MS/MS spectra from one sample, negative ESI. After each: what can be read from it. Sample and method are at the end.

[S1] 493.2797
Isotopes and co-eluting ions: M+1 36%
strong (>30%): 461.2547 [C26H37O7- (CH4O lost)]
medium (5-30%): 175.0399 [C10H7O3-]
Assignment: Best ion formula, uncertain: C27H41O8-. A better scan would help confirm this. RT 6.0 min. CE 30.

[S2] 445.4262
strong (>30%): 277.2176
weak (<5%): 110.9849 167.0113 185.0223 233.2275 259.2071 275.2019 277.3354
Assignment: Reads as multiply charged ion. Another ion of the same compound would help confirm this. The spectrum may be mixed. RT 7.4 min. CE 30.

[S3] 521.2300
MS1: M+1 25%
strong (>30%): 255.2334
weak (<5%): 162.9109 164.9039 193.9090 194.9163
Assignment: Tentative formulas, best first: C29H33N2O7- 0.34. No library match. RT 8.4 min. CE 30.

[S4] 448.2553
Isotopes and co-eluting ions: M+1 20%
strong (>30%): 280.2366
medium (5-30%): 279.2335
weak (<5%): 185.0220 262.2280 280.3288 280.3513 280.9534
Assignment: Composition C22H40O7P-; not identified further. What was isolated is the M+1 isotope of that ion. RT 7.8 min. CE 30.

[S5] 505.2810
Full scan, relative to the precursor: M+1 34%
strong (>30%): 145.0299 [C9H5O2-] 413.2370
medium (5-30%): 482.7635
Assignment: Best ion formula, uncertain: C28H41O8-. RT 5.5 min. CE 30.

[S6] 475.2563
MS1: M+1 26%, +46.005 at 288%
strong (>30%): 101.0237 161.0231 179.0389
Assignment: Best ion formula, uncertain: C23H39O10-. Another ion of the same compound would help confirm this. RT 4.0 min. CE 30.

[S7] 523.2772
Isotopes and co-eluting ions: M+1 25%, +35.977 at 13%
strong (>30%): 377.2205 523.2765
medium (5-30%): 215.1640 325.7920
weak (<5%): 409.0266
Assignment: Composition C24H43O12-; not identified further. A better scan would help confirm this. RT 4.4 min. CE 30.

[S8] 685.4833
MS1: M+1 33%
strong (>30%): 255.2334 [C16H31O2-] 279.2331 [C18H31O2-]
medium (5-30%): 481.2604 685.4849 [precursor]
Assignment: Likely CCCCCC=CCC=CCCCCCCCC(=O)OC(COC(=O)CCCCCCCCCCCCCCC)COP(=O)(O)OC or a close isomer (C38H71O8P, [M-H]-). Likely class: Glycerophospholipids. RT 7.7 min. CE 30.
Structure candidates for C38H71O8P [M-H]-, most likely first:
- CCCCCC=CCC=CCCCCCCCC(=O)OC(COC(=O)CCCCCCCCCCCCCCC)COP(=O)(O)OC, p=38%
- none of these, p=62%

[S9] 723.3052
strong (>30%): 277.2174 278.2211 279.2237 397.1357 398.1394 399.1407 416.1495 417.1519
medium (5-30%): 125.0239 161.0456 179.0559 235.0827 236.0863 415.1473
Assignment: Small ions: 161.0456 C6H9O5-, 125.0239 C6H5O3-. No confident formula. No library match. The spectrum may be mixed. RT 6.3 min. CE 30.

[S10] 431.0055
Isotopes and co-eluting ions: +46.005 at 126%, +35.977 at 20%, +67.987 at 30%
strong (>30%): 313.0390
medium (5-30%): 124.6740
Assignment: Composition C17H12NaO10S-; not identified further. Another ion of the same compound would help confirm this. Much of the strong signal is not assigned to this ion. RT 4.4 min. CE 30.

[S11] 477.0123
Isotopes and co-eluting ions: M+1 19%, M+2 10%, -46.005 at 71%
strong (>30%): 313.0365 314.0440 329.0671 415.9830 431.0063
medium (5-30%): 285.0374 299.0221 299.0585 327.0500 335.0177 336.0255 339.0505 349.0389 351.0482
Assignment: Composition C18H14NaO12S-; not identified further. Another ion of the same compound would help confirm this. RT 4.3 min. CE 30.

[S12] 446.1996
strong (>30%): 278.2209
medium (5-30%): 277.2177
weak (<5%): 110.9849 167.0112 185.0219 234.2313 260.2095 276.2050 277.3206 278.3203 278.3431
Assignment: Reads as multiply charged ion. Another ion of the same compound would help confirm this. The spectrum may be mixed. RT 7.5 min. CE 30.

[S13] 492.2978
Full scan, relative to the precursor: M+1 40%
strong (>30%): 180.0657 [C9H10NO3-] 492.2975 [precursor]
medium (5-30%): 163.0411 330.2007 348.2206 386.2526
Assignment: Best ion formula, uncertain: C27H42NO7-. RT 4.4 min. CE 30.

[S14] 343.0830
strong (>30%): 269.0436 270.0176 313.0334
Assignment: Best ion formula, uncertain: C18H15O7-. A better scan would help confirm this. The spectrum may be mixed. RT 4.6 min. CE 30.

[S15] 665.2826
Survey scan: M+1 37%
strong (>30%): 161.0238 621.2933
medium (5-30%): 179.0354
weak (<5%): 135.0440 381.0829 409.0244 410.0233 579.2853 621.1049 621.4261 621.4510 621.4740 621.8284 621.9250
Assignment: Likely formula C33H46O14 ([M-H]-, ion C33H45O14-). RT 4.3 min. CE 30.

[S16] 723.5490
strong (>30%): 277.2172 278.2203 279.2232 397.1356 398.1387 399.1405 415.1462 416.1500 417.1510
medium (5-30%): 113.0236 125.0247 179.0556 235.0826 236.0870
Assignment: Small ions: 125.0247 C6H5O3-. No confident formula. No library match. The spectrum may be mixed. RT 6.3 min. CE 30.

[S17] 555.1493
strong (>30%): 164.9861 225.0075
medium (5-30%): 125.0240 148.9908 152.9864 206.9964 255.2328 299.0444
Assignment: Small ions: 125.0240 C6H5O3-. Tentative formulas, best first: C24H31N2O9S2- 0.49. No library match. The spectrum may be mixed. RT 7.6 min. CE 30.

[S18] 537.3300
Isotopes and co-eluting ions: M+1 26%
strong (>30%): 255.2326 [C16H31O2-]
medium (5-30%): 253.0936 [C9H17O8-] 375.0706
Assignment: Tentatively the lipid MGMG 16:0 (C25H48O9, [M+HCOO]-). RT 7.1 min. CE 30.

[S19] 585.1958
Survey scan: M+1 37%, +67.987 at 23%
strong (>30%): 201.0170 [C9H6NaO4-]
weak (<5%): 410.0610
Assignment: Likely formula C28H36O12 ([M+Na-2H]-, ion C28H34NaO12-). Another ion of the same compound would help confirm this. RT 4.8 min. CE 30.

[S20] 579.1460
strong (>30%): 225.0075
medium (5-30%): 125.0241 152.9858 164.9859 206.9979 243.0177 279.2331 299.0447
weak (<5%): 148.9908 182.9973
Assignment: Small ions: 125.0241 C6H5O3-. Tentative formulas, best first: C21H31N4O11S2- 0.12. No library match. The spectrum may be mixed. RT 7.3 min. CE 30.

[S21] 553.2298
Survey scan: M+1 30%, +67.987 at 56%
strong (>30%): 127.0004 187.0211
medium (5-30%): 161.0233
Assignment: Best ion formula, uncertain: C27H37O12-. Another ion of the same compound would help confirm this. Much of the strong signal is not assigned to this ion. RT 4.5 min. CE 30.

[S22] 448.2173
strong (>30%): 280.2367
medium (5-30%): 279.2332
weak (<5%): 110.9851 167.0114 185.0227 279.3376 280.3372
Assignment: Reads as multiply charged ion. Another ion of the same compound would help confirm this. The spectrum may be mixed. RT 8.1 min. CE 30.

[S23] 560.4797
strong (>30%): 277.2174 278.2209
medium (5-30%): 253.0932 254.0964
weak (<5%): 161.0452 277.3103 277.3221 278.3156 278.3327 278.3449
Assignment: Best ion formula, uncertain: C36H63O4-. What was isolated is the M+1 isotope of that ion. The spectrum may be mixed. RT 6.7 min. CE 30.

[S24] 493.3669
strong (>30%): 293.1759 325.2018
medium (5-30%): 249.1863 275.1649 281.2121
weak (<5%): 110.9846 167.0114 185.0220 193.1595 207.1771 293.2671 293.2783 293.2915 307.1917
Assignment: Tentative formulas, best first: C28H49N2O5- 0.22. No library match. The spectrum may be mixed. RT 5.3 min. CE 30.

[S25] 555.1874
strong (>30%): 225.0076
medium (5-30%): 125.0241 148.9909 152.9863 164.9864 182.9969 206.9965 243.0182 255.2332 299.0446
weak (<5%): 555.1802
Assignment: Small ions: 125.0241 C6H5O3-. Tentative formulas, best first: C21H35N2O13S- 0.11. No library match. The spectrum may be mixed. RT 7.5 min. CE 30.

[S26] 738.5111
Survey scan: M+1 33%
strong (>30%): 279.2332 [C18H31O2-] 738.5093 [precursor]
medium (5-30%): 152.9969
Assignment: Likely formula C41H74NO8P ([M-H]-, ion C41H73NO8P-). RT 8.2 min. CE 30.
Structure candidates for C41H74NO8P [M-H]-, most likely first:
- LNAPE 18:2/N-18:2, CCCCCC=CCC=CCCCCCCCC(=O)NCCOP(=O)(O)OCC(O)COC(=O)CCCCCCCC=CCC=CCCCCC, p=30%
- none of these, p=70%

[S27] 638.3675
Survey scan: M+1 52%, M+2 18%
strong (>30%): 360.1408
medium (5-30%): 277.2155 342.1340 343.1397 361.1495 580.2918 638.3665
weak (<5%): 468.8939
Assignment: Tentative formulas, best first: C32H52N3O10- 0.42. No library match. RT 7.3 min. CE 30.

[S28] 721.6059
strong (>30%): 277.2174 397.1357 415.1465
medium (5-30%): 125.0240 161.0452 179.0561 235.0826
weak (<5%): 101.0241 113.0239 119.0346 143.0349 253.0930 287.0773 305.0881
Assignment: Small ions: 161.0452 C6H9O5-, 125.0240 C6H5O3-. No confident formula. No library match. The spectrum may be mixed. RT 6.2 min. CE 30.

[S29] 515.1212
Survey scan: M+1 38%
strong (>30%): 173.0459 [C7H9O5-] 179.0341 [C9H7O4- caffeate] 191.0561 [C7H11O6- quinate] 353.0889
Assignment: [M-H]- of C25H24O12, probably 3,4-di-O-caffeoylquinic acid, O=C(C=Cc1ccc(O)c(O)c1)OC1CC(O)(C(=O)O)CC(O)C1OC(=O)C=Cc1ccc(O)c(O)c1. RT 6.1 min. CE 30.
Structure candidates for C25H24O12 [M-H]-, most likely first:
- 3,4-di-O-caffeoylquinic acid, O=C(C=Cc1ccc(O)c(O)c1)OC1CC(O)(C(=O)O)CC(O)C1OC(=O)C=Cc1ccc(O)c(O)c1, p=70%
- Isochlorogenic acid A, O=C(C=Cc1ccc(O)c(O)c1)OC1CC(O)(C(=O)O)CC(OC(=O)C=Cc2ccc(O)c(O)c2)C1O, p=5%
- none of these, p=25%

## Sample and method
Organism or sample type: Ipomoea batatas
Mass spectrometer: Shimadzu LCMS-9030
Run details: material: leaves; method: reversed-phase C18, negative mode, Shimadzu LCMS-9030 qTOF; extract: 80% methanol; strain: Bellevue; number: 1
Data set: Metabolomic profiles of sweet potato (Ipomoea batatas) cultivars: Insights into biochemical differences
